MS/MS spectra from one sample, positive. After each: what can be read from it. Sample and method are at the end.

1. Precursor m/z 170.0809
{"peaks": [[69.0702, 203, "C5H9+"], [81.0701, 172, "C6H9+"], [83.0857, 195, "C6H11+"], [89.0710, 324], [93.0699, 204, "C7H9+"], [95.0856, 186, "C7H11+"], [107.0856, 219], [107.9598, 1000], [110.0600, 426, "C6H8NO+"], [111.0441, 248, "C6H7O2+"], [111.0804, 481, "C7H11O+"], [124.0757, 514, "C7H10NO+"], [125.0598, 170, "C7H9O2+"], [128.9507, 472], [146.9616, 409], [152.0705, 378, "C8H10NO2+"], [153.0910, 177], [170.0812, 782, "C8H12NO3+ (precursor)"]]}
-> Composition C8H12NO3+; not identified further. Estimated probability 0.99. tR 0.8 min.

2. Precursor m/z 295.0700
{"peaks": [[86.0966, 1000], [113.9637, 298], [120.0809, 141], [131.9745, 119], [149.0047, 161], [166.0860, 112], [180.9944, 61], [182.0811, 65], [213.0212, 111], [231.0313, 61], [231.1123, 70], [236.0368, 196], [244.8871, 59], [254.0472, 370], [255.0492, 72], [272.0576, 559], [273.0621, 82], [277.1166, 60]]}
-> Fragments with one fitting formula: 120.0809 C8H10N+, 86.0966 C5H12N+. Often a marker: 86.0966 (leucine or isoleucine immonium); isomers are possible. tR 1.3 min.

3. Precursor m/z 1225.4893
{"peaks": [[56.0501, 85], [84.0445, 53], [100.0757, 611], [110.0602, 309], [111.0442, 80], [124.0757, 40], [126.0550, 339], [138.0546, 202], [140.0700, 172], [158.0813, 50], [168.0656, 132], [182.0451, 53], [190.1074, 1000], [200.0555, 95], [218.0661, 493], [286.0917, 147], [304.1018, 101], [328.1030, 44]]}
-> Fragments with one fitting formula: 84.0445 C4H6NO+, 56.0501 C3H6N+. tR 1.6 min.

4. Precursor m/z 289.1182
{"peaks": [[70.0655, 102, "C4H8N+"], [72.0811, 147, "C4H10N+"], [84.0810, 100, "C5H10N+"], [86.0966, 198, "C5H12N+"], [101.0595, 57, "C5H9O2+"], [112.0758, 185, "C6H10NO+"], [116.0705, 52, "C5H10NO2+"], [120.0806, 56, "C8H10N+"], [129.1021, 273], [132.1015, 73], [140.0709, 89, "C7H10NO2+"], [157.0972, 56, "C7H13N2O2+"], [206.1542, 67], [211.0866, 269, "C13H11N2O+"], [241.0970, 55, "C14H13N2O2+"], [252.1592, 63], [271.1073, 112, "C15H15N2O3+"], [289.1179, 1000, "C15H17N2O4+ (precursor)"]]}
-> C15H17N2O4+; most likely C15H16N2O4 as [M+H]+. No structure assigned. Estimated probability 0.79. tR 1.8 min.

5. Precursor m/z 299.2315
{"peaks": [[70.0654, 113, "C4H8N+"], [84.0810, 1000, "C5H10N+"], [86.0965, 69, "C5H12N+"], [113.9636, 63], [116.0706, 94, "C5H10NO2+"], [122.0711, 86], [127.1230, 508, "C7H15N2+"], [136.0618, 124], [165.9710, 108], [183.0510, 75], [229.1549, 64, "C11H21N2O3+"], [230.0238, 65], [254.0609, 66], [281.2235, 161, "C16H29N2O2+"], [299.2318, 209, "C16H31N2O3+ (precursor)"]]}
-> Tentatively the lipid FA 10:1 amide of lysine (C16H30N2O3, [M+H]+). Estimated probability 0.59. tR 1.3 min.

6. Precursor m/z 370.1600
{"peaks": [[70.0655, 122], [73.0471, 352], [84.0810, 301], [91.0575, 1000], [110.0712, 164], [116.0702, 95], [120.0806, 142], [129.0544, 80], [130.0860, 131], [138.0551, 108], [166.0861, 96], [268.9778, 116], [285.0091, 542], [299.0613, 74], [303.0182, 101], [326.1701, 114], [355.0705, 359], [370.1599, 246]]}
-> Best ion formula, uncertain: C14H25N3NaO7+. This ion alone may not settle the call. Much of the strong signal is not assigned to this ion. tR 0.5 min.

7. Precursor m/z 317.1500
{"peaks": [[70.0655, 1000, "C4H8N+"], [72.0811, 466, "C4H10N+"], [84.0809, 347, "C5H10N+"], [86.0965, 575, "C5H12N+"], [102.0550, 140, "C4H8NO2+"], [102.0913, 181, "C5H12NO+"], [112.0870, 398], [116.0703, 102, "C5H10NO2+"], [118.0862, 202, "C5H12NO2+"], [129.1023, 120, "C6H13N2O+"], [143.1178, 88, "C7H15N2O+"], [147.0763, 153, "C5H11N2O3+"], [157.1337, 166], [171.1494, 182], [173.0925, 152, "C7H13N2O3+"], [174.0874, 686], [186.1239, 230], [201.0857, 83, "C8H13N2O4+"]]}
-> Best ion formula, uncertain: C17H21N2O4+. The call may need more than this one scan. Estimated probability 0.58. tR 0.5 min.

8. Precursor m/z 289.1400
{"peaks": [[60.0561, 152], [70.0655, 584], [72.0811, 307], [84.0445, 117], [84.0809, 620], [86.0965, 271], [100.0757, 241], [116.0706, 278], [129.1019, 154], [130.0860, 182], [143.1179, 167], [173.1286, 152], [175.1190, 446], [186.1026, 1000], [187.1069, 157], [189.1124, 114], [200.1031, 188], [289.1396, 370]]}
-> Fragments with one fitting formula: 116.0706 C5H10NO2+, 86.0965 C5H12N+, 84.0809 C5H10N+, 84.0445 C4H6NO+, 72.0811 C4H10N+, 70.0655 C4H8N+. Often a marker: 86.0965 (leucine or isoleucine immonium), 84.0809 (lysine or pipecolate immonium), 70.0655 (proline immonium); isomers are possible. tR 0.4 min.

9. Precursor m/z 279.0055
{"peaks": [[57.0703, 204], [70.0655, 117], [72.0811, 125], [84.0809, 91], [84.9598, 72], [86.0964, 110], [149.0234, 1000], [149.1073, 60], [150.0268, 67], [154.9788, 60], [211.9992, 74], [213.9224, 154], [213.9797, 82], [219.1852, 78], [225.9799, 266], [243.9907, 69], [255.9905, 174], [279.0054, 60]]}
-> Fragments with one fitting formula: 72.0811 C4H10N+, 70.0655 C4H8N+, 57.0703 C4H9+. tR 1.5 min.

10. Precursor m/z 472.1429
{"peaks": [[69.0340, 100, "C4H5O+"], [70.0656, 104, "C4H8N+"], [84.0811, 94, "C5H10N+"], [84.9597, 498], [85.0285, 83, "C4H5O2+"], [97.0283, 75, "C5H5O2+"], [130.0865, 84, "C6H12NO2+"], [186.9226, 76], [204.9337, 105], [214.9178, 278], [216.9514, 394], [230.9655, 73], [232.9279, 1000], [234.9610, 452], [236.9597, 73], [240.9100, 80], [250.9379, 585], [472.1436, 75, "C17H31KN5O4S2+ (precursor)"]]}
-> Best ion formula, uncertain: C17H31KN5O4S2+. This ion alone may not settle the call. Estimated probability 0.52. tR 0.3 min.

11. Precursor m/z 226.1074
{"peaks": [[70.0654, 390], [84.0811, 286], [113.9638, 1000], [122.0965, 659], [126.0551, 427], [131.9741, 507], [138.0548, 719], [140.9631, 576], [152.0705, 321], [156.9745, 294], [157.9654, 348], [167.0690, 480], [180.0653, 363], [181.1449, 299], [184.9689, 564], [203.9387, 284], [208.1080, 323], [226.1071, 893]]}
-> Best ion formula, uncertain: C11H16NO4+. This scan alone may not settle the call. tR 0.8 min.

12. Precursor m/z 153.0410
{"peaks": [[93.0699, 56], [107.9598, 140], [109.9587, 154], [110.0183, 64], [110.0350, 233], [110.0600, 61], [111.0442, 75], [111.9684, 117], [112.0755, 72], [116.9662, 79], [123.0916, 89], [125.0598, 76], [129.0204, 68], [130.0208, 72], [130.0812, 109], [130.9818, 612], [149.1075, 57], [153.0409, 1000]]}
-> Best ion formula, uncertain: C5H5N4O2+. tR 0.4 min.

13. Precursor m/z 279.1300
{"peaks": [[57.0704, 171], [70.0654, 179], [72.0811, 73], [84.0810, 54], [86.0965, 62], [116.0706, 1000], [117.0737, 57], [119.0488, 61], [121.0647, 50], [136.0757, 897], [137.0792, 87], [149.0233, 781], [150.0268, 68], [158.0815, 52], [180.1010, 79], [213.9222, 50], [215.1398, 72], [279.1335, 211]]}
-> Fragments with one fitting formula: 116.0706 C5H10NO2+, 86.0965 C5H12N+, 84.0810 C5H10N+, 72.0811 C4H10N+, 70.0654 C4H8N+, 57.0704 C4H9+. Often a marker: 70.0654 (proline immonium); isomers are possible. tR 0.8 min.

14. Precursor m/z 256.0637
{"peaks": [[84.0811, 52, "C5H10N+"], [150.0374, 89, "C8H8NS+"], [168.0479, 58, "C8H10NOS+"], [192.0478, 318, "C10H10NOS+"], [193.0508, 42], [193.0857, 52, "C11H13O3+"], [196.0965, 92, "C10H14NO3+"], [210.0586, 454, "C10H12NO2S+"], [213.9234, 46], [233.0109, 404], [234.0135, 40], [238.0535, 1000, "C11H12NO3S+"], [239.0560, 145], [256.0627, 68, "C11H14NO4S+ (precursor)"]]}
-> C11H14NO4S+; most likely C11H13NO4S as [M+H]+. No structure assigned. Estimated probability 0.82. tR 1.7 min.

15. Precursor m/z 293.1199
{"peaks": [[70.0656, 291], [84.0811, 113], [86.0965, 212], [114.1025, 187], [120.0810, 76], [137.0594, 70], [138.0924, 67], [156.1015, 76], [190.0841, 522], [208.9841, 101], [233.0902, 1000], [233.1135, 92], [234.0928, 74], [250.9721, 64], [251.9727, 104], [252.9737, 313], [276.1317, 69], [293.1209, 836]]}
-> Fragments with one fitting formula: 86.0965 C5H12N+, 84.0811 C5H10N+, 70.0656 C4H8N+. Often a marker: 86.0965 (leucine or isoleucine immonium), 70.0656 (proline immonium); isomers are possible. tR 1.1 min.

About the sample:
Source: Rattus norvegicus
MS platform: Q Exactive
Material: feces
Dataset: ONR RatStudy
Keywords: Sleep Deprivation
Accession: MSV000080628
